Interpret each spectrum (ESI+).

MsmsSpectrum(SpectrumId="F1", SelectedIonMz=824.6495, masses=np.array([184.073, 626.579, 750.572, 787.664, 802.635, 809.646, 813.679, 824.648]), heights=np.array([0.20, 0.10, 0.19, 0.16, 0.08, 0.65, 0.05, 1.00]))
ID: Ion formula probably C48H91NO7P+. A better scan would help confirm this. RT = 477 s

MsmsSpectrum(SpectrumId="F2", SelectedIonMz=823.6623, masses=np.array([184.073, 640.598, 764.591, 801.682, 821.031, 823.664]), heights=np.array([0.04, 0.08, 0.19, 0.13, 0.01, 1.00]), label=["", "", "C43H84NNaO6P+ loss of C3H9N", "", "", "C46H93N2NaO6P+ precursor"])
ID: C46H93N2NaO6P+; most likely C46H93N2O6P as [M+Na]+. No structure assigned. Estimated probability 0.86. RT = 501 s

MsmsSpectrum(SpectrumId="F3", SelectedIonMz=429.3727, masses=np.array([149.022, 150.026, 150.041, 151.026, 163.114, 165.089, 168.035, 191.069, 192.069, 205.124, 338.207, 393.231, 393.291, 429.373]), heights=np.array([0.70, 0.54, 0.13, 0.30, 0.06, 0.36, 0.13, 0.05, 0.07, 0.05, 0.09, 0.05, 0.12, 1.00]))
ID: Ion formula probably C29H49O2+. A better scan would help confirm this. Some main peaks are unassigned, so the spectrum may be mixed. RT = 507 s

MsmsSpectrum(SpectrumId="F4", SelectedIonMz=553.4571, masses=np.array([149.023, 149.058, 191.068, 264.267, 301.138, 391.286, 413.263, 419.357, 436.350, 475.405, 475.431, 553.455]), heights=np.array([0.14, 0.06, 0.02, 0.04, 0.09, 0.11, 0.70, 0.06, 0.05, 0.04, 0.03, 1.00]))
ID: Ion formula probably C35H62NaO3+. This ion alone may not settle the call. RT = 494 s

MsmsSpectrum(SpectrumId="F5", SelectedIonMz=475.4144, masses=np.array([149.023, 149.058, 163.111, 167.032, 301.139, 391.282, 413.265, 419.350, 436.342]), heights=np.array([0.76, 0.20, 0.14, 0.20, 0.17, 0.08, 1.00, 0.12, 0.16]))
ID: Ion formula C31H55O3+; adduct and structure open. A better scan would help confirm this. Some main peaks are unassigned, so the spectrum may be mixed. RT = 494 s

MsmsSpectrum(SpectrumId="F6", SelectedIonMz=529.4622, masses=np.array([147.043, 149.023, 150.025, 151.029, 165.054, 165.090, 168.041, 203.107, 221.116, 259.168, 429.239, 429.375, 473.397, 529.459]), heights=np.array([0.36, 0.26, 0.10, 0.18, 0.61, 0.37, 0.07, 0.20, 0.40, 0.42, 0.13, 0.77, 0.21, 1.00]), label=["C9H7O2+", "C8H5O3+", "", "", "C9H9O3+", "C10H13O2+", "", "C13H15O2+", "C13H17O3+", "C17H23O2+", "", "C29H49O2+", "C31H53O3+ loss of C4H8", "C35H61O3+ precursor"])
ID: Tentatively CCCCCCCCCCCCCCCCCCOC(=O)C=Cc1cc(C(C)(C)C)c(O)c(C(C)(C)C)c1 or a related isomer (C35H60O3, [M+H]+). A better scan would help confirm this. Estimated probability 0.55. RT = 507 s.
Candidates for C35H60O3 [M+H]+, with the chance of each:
- CCCCCCCCCCCCCCCCCCOC(=O)C=Cc1cc(C(C)(C)C)c(O)c(C(C)(C)C)c1 (0.55)
- other (0.45)

MsmsSpectrum(SpectrumId="F7", SelectedIonMz=478.3875, masses=np.array([88.113, 149.022, 167.034, 209.078, 279.160, 391.284, 436.339, 449.335, 449.354, 478.384]), heights=np.array([1.00, 0.18, 0.07, 0.05, 0.05, 0.31, 0.23, 0.23, 0.04, 0.21]), label=["C5H14N+", "C8H5O3+", "C8H7O4+", "", "C16H23O4+", "C24H39O4+ loss of C5H13N", "C26H46NO4+ loss of C3H6", "", "", "C29H52NO4+ precursor"])
ID: Ion formula probably C29H52NO4+. Estimated probability 0.83. RT = 505 s

MsmsSpectrum(SpectrumId="F8", SelectedIonMz=835.6629, masses=np.array([184.073, 652.595, 750.572, 776.589, 787.662, 809.645, 813.679, 824.648, 835.661]), heights=np.array([0.02, 0.09, 0.01, 0.18, 0.01, 0.05, 0.01, 0.23, 1.00]), label=["", "", "C42H82NNaO6P+ loss of C5H11N", "C44H84NNaO6P+ loss of C3H9N", "", "C45H91N2NaO6P+ loss of C2H2", "", "", "C47H93N2NaO6P+ precursor"])
ID: Ion formula C47H93N2NaO6P+; adduct and structure open. Likely class: Sphingolipids. Estimated probability 0.97. RT = 477 s

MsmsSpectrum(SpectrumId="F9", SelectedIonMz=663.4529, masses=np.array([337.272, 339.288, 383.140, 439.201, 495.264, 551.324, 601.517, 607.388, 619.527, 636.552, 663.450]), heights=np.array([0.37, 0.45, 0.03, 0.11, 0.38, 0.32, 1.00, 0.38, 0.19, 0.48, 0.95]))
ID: C42H64O4P+; most likely C42H63O4P as [M+H]+. No structure assigned. RT = 464 s

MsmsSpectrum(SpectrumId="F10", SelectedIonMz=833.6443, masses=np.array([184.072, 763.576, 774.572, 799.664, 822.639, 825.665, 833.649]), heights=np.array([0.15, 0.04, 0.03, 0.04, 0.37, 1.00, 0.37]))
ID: Ion formula probably C47H91N2NaO6P+. A better scan would help confirm this. Some main peaks are unassigned, so the spectrum may be mixed. RT = 473 s

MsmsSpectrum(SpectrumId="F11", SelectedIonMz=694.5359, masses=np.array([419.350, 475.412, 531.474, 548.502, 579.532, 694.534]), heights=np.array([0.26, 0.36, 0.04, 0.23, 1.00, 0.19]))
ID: Ion formula C37H77NO8P+; adduct and structure open. A better scan would help confirm this. RT = 504 s

MsmsSpectrum(SpectrumId="F12", SelectedIonMz=586.5387, masses=np.array([57.073, 313.274, 341.305, 551.499, 586.546]), heights=np.array([0.05, 0.98, 0.23, 1.00, 0.30]), label=["", "C19H37O3+", "C21H41O3+", "C35H67O4+ loss of H2O + NH3", "C35H72NO5+ precursor"])
ID: Ion formula probably C35H72NO5+. RT = 476 s

MsmsSpectrum(SpectrumId="F13", SelectedIonMz=608.5957, masses=np.array([216.978, 224.233, 236.236, 250.252, 254.248, 264.271, 331.014, 354.365, 367.341, 420.341, 572.570, 572.593, 590.585, 608.597]), heights=np.array([0.04, 0.07, 0.60, 0.21, 0.12, 0.08, 0.05, 0.03, 0.03, 0.06, 0.10, 0.04, 1.00, 0.15]), label=["", "", "C16H30N+", "C17H32N+", "C16H32NO+", "", "", "", "", "", "", "", "C39H76NO2+ loss of H2O", "C39H78NO3+ precursor"])
ID: C39H78NO3+; most likely C39H77NO3 as [M+H]+. No structure assigned. A better scan would help confirm this. Estimated probability 0.81. RT = 500 s

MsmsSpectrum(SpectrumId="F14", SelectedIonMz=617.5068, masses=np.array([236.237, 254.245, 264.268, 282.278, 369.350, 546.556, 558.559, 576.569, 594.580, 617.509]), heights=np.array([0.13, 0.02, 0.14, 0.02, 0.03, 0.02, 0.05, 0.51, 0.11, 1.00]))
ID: Ion formula probably C37H70NaO5+. RT = 482 s

MsmsSpectrum(SpectrumId="F15", SelectedIonMz=730.5714, masses=np.array([283.263, 311.294, 339.288, 392.290, 589.551, 603.521, 638.606, 730.573]), heights=np.array([0.14, 0.15, 0.16, 0.06, 0.04, 0.07, 1.00, 0.25]), label=["C18H35O2+", "C20H39O2+", "C21H39O3+", "C20H43NO4P+", "", "", "C40H80NO4+ loss of CHO3P", "C41H81NO7P+ precursor"])
ID: Ion formula probably C41H81NO7P+. Likely class: Glycerophospholipids. Estimated probability 0.83. RT = 471 s

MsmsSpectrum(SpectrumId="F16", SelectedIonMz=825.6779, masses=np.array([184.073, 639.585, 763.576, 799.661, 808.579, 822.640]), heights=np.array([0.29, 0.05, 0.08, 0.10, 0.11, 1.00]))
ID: Ion formula probably C48H94N2O6P+. A better scan would help confirm this. RT = 472 s

MsmsSpectrum(SpectrumId="F17", SelectedIonMz=680.4777, masses=np.array([339.288, 495.264, 551.328, 575.502, 607.389, 610.538, 663.451, 680.477]), heights=np.array([0.04, 0.11, 0.14, 0.14, 0.21, 0.03, 1.00, 0.09]), label=["", "C30H40O4P+", "C34H48O4P+", "", "C38H56O4P+ loss of C4H11N", "", "C42H64O4P+ loss of NH3", "C42H67NO4P+ precursor"])
ID: [M+NH4]+ of C42H63O4P, probably Tris(2,4-di-tert-butylphenyl)phosphate, CC(C)(C)c1ccc(OP(=O)(Oc2ccc(C(C)(C)C)cc2C(C)(C)C)Oc2ccc(C(C)(C)C)cc2C(C)(C)C)c(C(C)(C)C)c1. Likely class: Organic phosphoric acids and derivatives. Estimated probability 0.72. RT = 461 s.
Candidates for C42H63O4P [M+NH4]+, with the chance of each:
- Tris(2,4-di-tert-butylphenyl)phosphate, CC(C)(C)c1ccc(OP(=O)(Oc2ccc(C(C)(C)C)cc2C(C)(C)C)Oc2ccc(C(C)(C)C)cc2C(C)(C)C)c(C(C)(C)C)c1 (0.72)
- tris(3,5-ditert-butylphenyl) phosphate, CC(C)(C)c1cc(OP(=O)(Oc2cc(C(C)(C)C)cc(C(C)(C)C)c2)Oc2cc(C(C)(C)C)cc(C(C)(C)C)c2)cc(C(C)(C)C)c1 (0.04)
- other (0.24)

MsmsSpectrum(SpectrumId="F18", SelectedIonMz=776.6158, masses=np.array([184.072, 309.277, 311.294, 496.265, 552.330, 579.531, 608.388, 641.507, 664.452, 664.584, 677.576, 694.536, 694.629, 776.612]), heights=np.array([0.37, 0.08, 0.09, 0.06, 0.06, 0.74, 0.08, 0.63, 0.21, 0.13, 0.10, 0.11, 0.53, 1.00]), label=["C5H15NO4P+", "C20H37O2+", "C20H39O2+", "", "", "C37H71O4+", "", "C34H74O8P+", "", "C41H78NO5+", "", "C37H77NO8P+ loss of C6H10", "", "C43H87NO8P+ precursor"])
ID: C43H87NO8P+; most likely C43H86NO8P as [M+H]+. No structure assigned. Estimated probability 0.74. RT = 467 s

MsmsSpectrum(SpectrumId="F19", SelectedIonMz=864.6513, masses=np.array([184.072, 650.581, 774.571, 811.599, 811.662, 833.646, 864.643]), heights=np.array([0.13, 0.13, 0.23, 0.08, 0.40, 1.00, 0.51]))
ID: Ion formula probably C50H91NO8P+. A better scan would help confirm this. RT = 462 s

MsmsSpectrum(SpectrumId="F20", SelectedIonMz=638.6052, masses=np.array([283.263, 311.294, 325.272, 327.289, 337.275, 338.278, 339.288, 340.292, 341.298, 589.519, 603.524, 621.537, 624.557, 638.607]), heights=np.array([0.16, 0.17, 0.02, 0.01, 0.01, 0.02, 0.04, 0.02, 0.01, 0.03, 0.07, 0.01, 0.01, 1.00]), label=["C18H35O2+", "C20H39O2+", "C20H37O3+", "", "C21H37O3+", "", "C21H39O3+", "", "", "", "", "", "", "C40H80NO4+ precursor"])
ID: Ion formula probably C40H80NO4+. Estimated probability 0.87. RT = 471 s

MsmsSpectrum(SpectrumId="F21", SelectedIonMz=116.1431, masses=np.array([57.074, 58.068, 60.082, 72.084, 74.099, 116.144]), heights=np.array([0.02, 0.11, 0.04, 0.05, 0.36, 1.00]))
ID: Ion formula C7H18N+; adduct and structure open. A better scan would help confirm this. RT = 484 s

MsmsSpectrum(SpectrumId="F22", SelectedIonMz=660.5519, masses=np.array([311.257, 313.272, 337.271, 339.288, 355.068, 575.499, 593.510, 610.176, 610.538, 625.516, 643.521, 660.550]), heights=np.array([0.14, 0.24, 0.20, 0.29, 0.03, 1.00, 0.04, 0.07, 0.24, 0.06, 0.04, 0.11]), label=["C19H35O3+", "C19H37O3+", "C21H37O3+", "C21H39O3+", "", "C37H67O4+ loss of C4H7NO", "", "", "C37H72NO5+ loss of C4H2", "C41H69O4+ loss of H2O + NH3", "", "C41H74NO5+ precursor"])
ID: Ion formula probably C41H74NO5+. Likely class: Glycerolipids. Estimated probability 0.70. RT = 461 s

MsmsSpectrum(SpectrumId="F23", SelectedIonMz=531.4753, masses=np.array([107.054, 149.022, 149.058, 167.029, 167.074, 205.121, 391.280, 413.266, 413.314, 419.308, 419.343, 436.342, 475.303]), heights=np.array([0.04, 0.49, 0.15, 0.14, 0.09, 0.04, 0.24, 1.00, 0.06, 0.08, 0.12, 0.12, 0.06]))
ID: Ion formula probably C35H63O3+. A better scan would help confirm this. Some main peaks are unassigned, so the spectrum may be mixed. RT = 494 s

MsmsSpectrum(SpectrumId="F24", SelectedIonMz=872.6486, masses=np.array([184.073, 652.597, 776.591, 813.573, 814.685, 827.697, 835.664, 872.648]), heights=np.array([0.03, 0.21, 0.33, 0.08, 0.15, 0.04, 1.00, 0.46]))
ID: Ion formula probably C50H92NNaO7P+. This ion alone may not settle the call. RT = 491 s

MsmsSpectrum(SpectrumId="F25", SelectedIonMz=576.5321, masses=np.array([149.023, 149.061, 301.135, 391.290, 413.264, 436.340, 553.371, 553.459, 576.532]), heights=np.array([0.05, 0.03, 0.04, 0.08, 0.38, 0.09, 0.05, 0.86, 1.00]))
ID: Ion formula probably C37H70NO3+. A better scan would help confirm this. Some main peaks are unassigned, so the spectrum may be mixed. RT = 495 s

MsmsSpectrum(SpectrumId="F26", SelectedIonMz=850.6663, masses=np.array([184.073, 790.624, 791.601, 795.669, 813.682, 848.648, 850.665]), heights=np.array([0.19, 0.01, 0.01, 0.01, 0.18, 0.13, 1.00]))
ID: C50H93NO7P+; most likely C50H92NO7P as [M+H]+. No structure assigned. RT = 486 s

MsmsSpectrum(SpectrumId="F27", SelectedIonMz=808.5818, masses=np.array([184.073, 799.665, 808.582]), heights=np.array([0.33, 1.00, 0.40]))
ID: Ion formula probably C44H84NNaO8P+. Some main peaks are unassigned, so the spectrum may be mixed. RT = 472 s

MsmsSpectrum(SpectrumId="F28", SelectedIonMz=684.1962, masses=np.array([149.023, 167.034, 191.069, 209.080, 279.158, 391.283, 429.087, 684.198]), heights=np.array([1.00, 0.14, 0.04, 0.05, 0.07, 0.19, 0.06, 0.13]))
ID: Reads as siloxane background ion. A better scan would help confirm this. Estimated probability 0.85. RT = 489 s

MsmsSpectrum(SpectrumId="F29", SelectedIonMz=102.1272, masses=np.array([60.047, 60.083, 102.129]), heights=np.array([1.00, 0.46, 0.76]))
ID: Ion formula probably C6H16N+. Some main peaks are unassigned, so the spectrum may be mixed. RT = 474 s

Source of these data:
Organism or sample type: Homo sapiens
Material: plasma
Data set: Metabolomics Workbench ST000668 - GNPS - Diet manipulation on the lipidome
